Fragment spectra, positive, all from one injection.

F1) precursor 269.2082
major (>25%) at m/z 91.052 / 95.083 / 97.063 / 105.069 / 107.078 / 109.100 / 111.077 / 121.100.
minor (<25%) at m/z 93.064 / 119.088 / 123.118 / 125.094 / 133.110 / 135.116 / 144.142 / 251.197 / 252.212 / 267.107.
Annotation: Mass differences fit H2O to 251.197. Small ions: 123.118 C9H15+. No confident formula. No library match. Observed at 1271 s.

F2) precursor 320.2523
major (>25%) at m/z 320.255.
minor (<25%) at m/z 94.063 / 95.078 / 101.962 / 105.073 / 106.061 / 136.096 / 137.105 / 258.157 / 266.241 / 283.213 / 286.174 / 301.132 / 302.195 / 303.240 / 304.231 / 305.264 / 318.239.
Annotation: Ion formula probably C18H35NNaO2+. Another ion of the same compound would help confirm this. Observed at 1258 s.

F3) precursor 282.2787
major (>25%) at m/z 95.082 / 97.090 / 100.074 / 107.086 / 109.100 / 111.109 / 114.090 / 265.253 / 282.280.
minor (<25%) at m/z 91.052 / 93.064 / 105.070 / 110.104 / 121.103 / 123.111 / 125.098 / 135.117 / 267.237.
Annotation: Ion formula C18H36NO+; adduct and structure open. Another ion of the same compound would help confirm this. Observed at 1270 s.

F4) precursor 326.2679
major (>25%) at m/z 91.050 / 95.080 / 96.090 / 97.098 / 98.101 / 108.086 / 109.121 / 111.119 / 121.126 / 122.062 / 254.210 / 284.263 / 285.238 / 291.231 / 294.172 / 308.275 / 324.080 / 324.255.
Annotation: Mass differences fit H2O + NH3 to 291.231. No confident formula. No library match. Observed at 1258 s.

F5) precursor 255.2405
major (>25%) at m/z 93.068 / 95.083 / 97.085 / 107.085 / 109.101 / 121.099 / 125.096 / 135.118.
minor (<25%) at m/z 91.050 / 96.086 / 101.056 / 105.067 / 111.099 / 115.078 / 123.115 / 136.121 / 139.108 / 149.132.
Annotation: Small ions: 109.101 C8H13+. No confident formula. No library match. Observed at 1268 s.

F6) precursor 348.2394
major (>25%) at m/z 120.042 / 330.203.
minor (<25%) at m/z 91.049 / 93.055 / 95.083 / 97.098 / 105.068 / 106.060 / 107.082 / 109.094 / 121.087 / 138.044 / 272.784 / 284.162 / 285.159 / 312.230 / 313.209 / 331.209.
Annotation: No confident formula. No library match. Observed at 1259 s.

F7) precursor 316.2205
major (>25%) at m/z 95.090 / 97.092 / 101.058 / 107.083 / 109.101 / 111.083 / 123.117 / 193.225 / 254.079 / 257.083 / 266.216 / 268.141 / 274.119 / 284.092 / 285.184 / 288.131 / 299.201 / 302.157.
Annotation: Small ions: 123.117 C9H15+. No confident formula. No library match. Observed at 1260 s.

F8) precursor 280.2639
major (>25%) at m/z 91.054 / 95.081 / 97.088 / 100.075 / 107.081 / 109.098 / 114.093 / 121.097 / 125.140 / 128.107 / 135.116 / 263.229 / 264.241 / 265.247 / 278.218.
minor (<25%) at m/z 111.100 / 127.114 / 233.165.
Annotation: Ion formula probably C18H34NO+. Some main peaks are unassigned, so the spectrum may be mixed. Observed at 1259 s.

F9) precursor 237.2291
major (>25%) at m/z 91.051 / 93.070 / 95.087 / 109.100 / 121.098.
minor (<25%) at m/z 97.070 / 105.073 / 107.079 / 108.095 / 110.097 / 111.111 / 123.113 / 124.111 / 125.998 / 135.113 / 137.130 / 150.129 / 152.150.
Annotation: No confident formula. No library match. Observed at 1265 s.

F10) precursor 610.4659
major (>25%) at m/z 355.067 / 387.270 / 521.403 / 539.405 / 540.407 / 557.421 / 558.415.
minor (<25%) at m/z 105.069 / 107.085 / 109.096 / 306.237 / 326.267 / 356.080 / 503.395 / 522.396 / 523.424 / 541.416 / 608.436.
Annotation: Ion formula probably C35H64NO7+. Observed at 1255 s.
Annotated peaks: 105.069 C8H9+; 107.085 C8H11+; 326.267 C19H36NO3+; 387.270 C21H39O6+; 503.395 C28H55O7+; 522.396 C34H52NO3+ (loss of CH12O4); 539.405 C35H55O4+ (loss of H9NO3); 557.421 C35H57O5+ (loss of 2 H2O + NH3); 558.415 C34H56NO5+ (loss of CH8O2)

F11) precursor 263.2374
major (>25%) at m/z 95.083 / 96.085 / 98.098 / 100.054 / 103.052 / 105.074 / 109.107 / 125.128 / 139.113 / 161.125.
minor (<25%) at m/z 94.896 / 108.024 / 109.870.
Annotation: Ion formula probably C18H31O+. Another ion of the same compound would help confirm this. Some main peaks are unassigned, so the spectrum may be mixed. Observed at 1262 s.

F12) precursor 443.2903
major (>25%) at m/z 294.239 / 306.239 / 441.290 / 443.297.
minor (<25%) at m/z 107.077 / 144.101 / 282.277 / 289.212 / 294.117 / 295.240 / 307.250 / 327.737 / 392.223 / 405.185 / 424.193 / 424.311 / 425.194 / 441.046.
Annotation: Formula candidates: C26H39N2O4+, score 0.10. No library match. Observed at 1271 s.

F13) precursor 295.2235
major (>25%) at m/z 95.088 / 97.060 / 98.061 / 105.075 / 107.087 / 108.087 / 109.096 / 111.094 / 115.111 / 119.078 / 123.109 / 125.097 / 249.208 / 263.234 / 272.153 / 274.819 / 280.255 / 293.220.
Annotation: Small ions: 107.087 C8H11+. No confident formula. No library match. Observed at 1264 s.

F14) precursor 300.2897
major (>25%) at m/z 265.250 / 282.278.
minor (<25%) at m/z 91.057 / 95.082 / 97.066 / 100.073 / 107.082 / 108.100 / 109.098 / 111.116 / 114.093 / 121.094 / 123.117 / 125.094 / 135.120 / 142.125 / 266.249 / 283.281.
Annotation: C18H38NO2+; most likely C18H37NO2 as [M+H]+. No structure assigned. Observed at 1273 s.
Annotated peaks: 97.066 C6H9O+; 111.116 C8H15+; 114.093 C6H12NO+; 265.250 C18H33O+ (loss of H2O + NH3); 282.278 C18H36NO+ (loss of H2O)

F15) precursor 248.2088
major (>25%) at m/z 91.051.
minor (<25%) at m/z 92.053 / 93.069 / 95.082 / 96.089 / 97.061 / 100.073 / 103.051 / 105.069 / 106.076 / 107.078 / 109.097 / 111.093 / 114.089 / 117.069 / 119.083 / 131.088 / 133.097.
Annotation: No confident formula. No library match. Observed at 1274 s.

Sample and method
Organism: Bacteria (unidentified marine isolate)
Mass spectrometer: micrOTOF-Q II
Study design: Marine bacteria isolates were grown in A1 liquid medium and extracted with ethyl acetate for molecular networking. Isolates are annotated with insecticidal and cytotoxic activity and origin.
Sample metadata: medium: A1 liquid medium; extract: ethyl acetate; insecticidal activity class: C; method: C18 reverse phase, ESI positive, micrOTOF-Q II; material: bacterial culture extract
Project: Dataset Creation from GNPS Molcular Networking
Keywords: Marine, Bacteria
